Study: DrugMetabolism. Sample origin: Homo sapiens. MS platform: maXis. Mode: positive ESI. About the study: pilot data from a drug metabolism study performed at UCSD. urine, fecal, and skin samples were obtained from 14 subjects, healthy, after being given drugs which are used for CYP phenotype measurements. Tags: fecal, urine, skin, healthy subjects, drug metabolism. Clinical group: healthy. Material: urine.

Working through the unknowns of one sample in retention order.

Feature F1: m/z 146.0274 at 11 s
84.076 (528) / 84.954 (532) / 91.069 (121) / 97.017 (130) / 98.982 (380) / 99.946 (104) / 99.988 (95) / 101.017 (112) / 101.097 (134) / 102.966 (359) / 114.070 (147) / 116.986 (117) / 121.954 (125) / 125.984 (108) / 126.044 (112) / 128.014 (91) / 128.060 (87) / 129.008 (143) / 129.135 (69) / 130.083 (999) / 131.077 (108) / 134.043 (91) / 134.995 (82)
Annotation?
Best ion formula, uncertain: C5H8NO2S+. This ion alone may not settle the call. Much of the strong signal is not assigned to this ion.

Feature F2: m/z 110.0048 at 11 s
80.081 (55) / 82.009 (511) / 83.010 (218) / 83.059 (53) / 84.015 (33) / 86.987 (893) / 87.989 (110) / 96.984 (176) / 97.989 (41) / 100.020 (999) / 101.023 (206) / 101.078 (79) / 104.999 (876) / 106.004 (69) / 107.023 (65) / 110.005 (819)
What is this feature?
Best ion formula, uncertain: C5H4NS+. This ion alone may not settle the call. Much of the strong signal is not assigned to this ion.

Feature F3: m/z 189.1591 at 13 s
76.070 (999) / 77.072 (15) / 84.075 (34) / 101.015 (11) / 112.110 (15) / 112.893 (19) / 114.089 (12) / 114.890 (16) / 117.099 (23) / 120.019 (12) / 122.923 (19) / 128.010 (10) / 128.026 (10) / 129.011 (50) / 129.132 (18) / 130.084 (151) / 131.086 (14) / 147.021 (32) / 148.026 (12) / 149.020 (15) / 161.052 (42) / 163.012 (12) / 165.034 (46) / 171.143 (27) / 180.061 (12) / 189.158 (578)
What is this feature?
Composition C9H21N2O2+; not identified further. This scan alone may not settle the call. Much of the strong signal is not assigned to this ion.

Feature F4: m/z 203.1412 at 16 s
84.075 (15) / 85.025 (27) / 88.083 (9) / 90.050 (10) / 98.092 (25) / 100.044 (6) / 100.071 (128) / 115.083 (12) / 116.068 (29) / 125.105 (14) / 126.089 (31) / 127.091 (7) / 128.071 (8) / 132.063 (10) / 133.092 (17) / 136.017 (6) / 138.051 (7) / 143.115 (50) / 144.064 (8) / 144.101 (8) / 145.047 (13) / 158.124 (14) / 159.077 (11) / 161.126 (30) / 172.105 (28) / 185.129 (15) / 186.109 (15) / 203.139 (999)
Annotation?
Best ion formula, uncertain: C9H19N2O3+. This scan alone may not settle the call.

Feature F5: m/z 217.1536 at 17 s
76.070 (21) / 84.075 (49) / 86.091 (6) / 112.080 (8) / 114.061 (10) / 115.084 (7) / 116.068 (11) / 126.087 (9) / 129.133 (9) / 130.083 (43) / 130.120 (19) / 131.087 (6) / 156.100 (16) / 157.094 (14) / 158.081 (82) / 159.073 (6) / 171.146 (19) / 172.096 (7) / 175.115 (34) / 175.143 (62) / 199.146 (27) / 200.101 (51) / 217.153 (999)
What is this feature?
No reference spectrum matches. No confident formula. Precursor loses C2H2O to 175.143, CH2O2 to 171.146, C3H9N to 158.081.

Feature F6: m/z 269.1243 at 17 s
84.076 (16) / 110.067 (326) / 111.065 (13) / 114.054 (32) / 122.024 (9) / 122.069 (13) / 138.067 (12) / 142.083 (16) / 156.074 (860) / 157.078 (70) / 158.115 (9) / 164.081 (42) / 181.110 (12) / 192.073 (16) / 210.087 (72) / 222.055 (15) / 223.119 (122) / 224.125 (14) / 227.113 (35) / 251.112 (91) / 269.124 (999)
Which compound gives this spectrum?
[M+H]+ of C11H16N4O4: N-Acetyl-L-carnosine, CC(=O)NCCC(=O)NC(Cc1cnc[nH]1)C(=O)O.

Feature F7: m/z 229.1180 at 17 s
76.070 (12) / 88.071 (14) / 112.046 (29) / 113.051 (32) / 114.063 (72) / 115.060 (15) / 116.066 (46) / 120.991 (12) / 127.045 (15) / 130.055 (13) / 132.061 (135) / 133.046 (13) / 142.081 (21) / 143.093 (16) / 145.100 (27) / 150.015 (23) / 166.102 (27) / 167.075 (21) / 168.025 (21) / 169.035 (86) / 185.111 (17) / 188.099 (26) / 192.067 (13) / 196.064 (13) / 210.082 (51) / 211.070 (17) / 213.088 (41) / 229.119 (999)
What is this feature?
Best ion formula, uncertain: C10H17N2O4+. The call may need more than this one scan.

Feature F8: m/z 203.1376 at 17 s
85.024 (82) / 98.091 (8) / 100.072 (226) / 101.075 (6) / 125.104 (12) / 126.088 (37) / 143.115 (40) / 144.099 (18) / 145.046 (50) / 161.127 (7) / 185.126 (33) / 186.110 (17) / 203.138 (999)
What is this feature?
Likely formula C9H18N2O3 ([M+H]+, ion C9H19N2O3+).

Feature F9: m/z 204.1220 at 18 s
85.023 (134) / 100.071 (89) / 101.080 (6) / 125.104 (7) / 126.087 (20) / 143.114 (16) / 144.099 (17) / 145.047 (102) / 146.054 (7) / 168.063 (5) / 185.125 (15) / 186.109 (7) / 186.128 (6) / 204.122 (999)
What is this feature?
Composition C9H18NO4+; not identified further.

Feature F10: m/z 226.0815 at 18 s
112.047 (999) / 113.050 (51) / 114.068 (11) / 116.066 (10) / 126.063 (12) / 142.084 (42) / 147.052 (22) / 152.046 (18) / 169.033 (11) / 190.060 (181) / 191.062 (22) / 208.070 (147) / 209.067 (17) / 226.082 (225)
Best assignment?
Composition C9H12N3O4+; not identified further. This scan alone may not settle the call.

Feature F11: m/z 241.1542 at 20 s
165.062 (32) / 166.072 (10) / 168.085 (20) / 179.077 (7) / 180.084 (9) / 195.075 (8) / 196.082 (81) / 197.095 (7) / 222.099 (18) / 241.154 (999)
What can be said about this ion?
Best ion formula, uncertain: C12H21N2O3+.

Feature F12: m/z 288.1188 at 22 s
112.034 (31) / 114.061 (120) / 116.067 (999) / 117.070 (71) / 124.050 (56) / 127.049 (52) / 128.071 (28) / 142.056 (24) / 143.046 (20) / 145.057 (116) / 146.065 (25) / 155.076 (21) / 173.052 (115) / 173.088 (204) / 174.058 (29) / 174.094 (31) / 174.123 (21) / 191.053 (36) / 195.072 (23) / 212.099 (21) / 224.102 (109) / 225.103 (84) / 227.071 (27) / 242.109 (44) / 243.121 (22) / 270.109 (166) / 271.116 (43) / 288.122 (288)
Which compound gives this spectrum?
Best ion formula, uncertain: C11H18N3O6+. This scan alone may not settle the call.

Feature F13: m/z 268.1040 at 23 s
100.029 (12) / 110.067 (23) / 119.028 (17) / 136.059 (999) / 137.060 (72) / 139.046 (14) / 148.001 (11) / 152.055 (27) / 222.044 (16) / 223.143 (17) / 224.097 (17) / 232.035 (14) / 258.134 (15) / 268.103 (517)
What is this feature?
[M+H]+ of C10H13N5O4, probably Adenosine, Nc1ncnc2c1ncn2C1OC(CO)C(O)C1O. Class: Purine nucleosides.
Structure candidates for C10H13N5O4 [M+H]+, most likely first: Adenosine, Nc1ncnc2c1ncn2C1OC(CO)C(O)C1O, p=0.90; other, p=0.10
Fragment ions: m/z 136.059 C4H10NO4+; m/z 268.103 precursor

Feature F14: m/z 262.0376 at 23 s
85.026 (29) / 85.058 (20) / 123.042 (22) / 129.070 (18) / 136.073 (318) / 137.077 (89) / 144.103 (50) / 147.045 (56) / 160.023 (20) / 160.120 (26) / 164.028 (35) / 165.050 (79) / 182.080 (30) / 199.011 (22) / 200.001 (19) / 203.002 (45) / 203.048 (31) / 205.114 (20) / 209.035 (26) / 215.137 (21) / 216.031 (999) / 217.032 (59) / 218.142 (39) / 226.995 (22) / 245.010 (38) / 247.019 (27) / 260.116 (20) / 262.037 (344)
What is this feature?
[M+H]+ of C9H11NO6S, probably tyrosine O-sulfate, NC(Cc1ccc(OS(=O)(=O)O)cc1)C(=O)O. Class: Carboxylic acids and derivatives.
Structure candidates for C9H11NO6S [M+H]+, most likely first: tyrosine O-sulfate, NC(Cc1ccc(OS(=O)(=O)O)cc1)C(=O)O, p=0.71; other, p=0.29
Fragment ions: m/z 136.073 C8H10NO+ tyrosine immonium; m/z 147.045 C6H11O2S+; m/z 203.002 C7H7O5S+ (C2H5NO lost); m/z 216.031 C8H10NO4S+ (CH2O2 lost); m/z 262.037 precursor

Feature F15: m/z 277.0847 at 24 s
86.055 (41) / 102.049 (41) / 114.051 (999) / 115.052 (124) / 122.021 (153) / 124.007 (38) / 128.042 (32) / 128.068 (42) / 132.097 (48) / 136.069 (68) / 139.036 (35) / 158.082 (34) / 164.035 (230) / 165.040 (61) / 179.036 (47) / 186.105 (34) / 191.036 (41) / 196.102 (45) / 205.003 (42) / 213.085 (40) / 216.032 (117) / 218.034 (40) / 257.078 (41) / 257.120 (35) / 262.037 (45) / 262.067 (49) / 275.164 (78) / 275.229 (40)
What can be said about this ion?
Best ion formula, uncertain: C10H17N2O5S+. This scan alone may not settle the call.

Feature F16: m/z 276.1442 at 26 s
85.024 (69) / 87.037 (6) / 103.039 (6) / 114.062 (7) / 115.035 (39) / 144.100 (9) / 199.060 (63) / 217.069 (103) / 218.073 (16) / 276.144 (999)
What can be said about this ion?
Best ion formula, uncertain: C12H22NO6+. Class: Fatty Acyls.
Fragment ions: m/z 103.039 C4H7O3+; m/z 144.100 C7H14NO2+; m/z 199.060 C9H11O5+ (C3H11NO lost); m/z 217.069 C9H13O6+ (C3H9N lost); m/z 276.144 precursor

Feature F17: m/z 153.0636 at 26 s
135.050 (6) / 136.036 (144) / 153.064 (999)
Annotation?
Likely formula C5H10N2O2 ([M+Na]+, ion C5H10N2NaO2+).
Structure candidates for C5H10N2O2 [M+Na]+, most likely first: Cucurbitin, NC1(C(=O)O)CCNC1, p=0.22; 3-oxobutylurea, CC(=O)CCNC(N)=O, p=0.05; other, p=0.73
Fragment ions: m/z 136.036 C5H7NNaO2+ (NH3 lost); m/z 153.064 precursor

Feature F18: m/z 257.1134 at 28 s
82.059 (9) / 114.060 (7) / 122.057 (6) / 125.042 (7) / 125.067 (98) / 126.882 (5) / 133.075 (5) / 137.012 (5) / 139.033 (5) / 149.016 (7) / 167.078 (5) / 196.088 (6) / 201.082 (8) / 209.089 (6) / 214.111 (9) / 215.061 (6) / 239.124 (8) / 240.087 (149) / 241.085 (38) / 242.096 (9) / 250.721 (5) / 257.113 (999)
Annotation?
Likely formula C11H16N2O5 ([M+H]+, ion C11H17N2O5+).
Structure candidates for C11H16N2O5 [M+H]+, most likely first: 1-(beta-Ribofuranosyl)-1,4-dihydronicotinamide, NC(=O)C1=CN(C2OC(CO)C(O)C2O)C=CC1, p=0.49; Cc1cn(C2OC(CO)C(O)C2O)c(=O)nc1C, p=0.04; other, p=0.47
Fragment ions: m/z 125.042 C3H9O5+; m/z 240.087 C11H14NO5+ (NH3 lost); m/z 257.113 precursor

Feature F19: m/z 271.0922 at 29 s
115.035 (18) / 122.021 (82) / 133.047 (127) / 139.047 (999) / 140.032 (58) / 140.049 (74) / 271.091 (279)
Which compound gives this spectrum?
Likely formula C11H14N2O6 ([M+H]+, ion C11H15N2O6+).
Structure candidates for C11H14N2O6 [M+H]+, most likely first: 1 Beta-ribofuranosylpyridin-4-one 3-carboxamide, NC(=O)c1cn(C2OC(CO)C(O)C2O)ccc1=O, p=0.14; NC(=O)c1cccn(C2OC(CO)C(O)C2O)c1=O, p=0.06; other, p=0.80
Fragment ions: m/z 140.032 C6H6NO3+; m/z 271.091 precursor
